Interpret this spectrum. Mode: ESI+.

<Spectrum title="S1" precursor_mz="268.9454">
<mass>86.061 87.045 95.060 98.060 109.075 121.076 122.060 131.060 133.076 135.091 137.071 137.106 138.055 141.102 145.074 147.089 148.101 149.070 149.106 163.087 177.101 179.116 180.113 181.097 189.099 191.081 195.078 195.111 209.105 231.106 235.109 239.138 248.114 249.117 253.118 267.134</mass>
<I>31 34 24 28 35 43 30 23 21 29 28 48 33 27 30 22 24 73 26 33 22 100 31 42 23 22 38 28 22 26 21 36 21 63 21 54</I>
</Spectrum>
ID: Formula: undetermined. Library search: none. It comes off at 0.3 min.

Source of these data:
Source: Solanum tuberosum
MS platform: maXis
Preparation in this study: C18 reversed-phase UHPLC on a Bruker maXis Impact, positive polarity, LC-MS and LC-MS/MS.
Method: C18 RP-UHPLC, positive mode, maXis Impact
Data set: Food potato 2018
Repository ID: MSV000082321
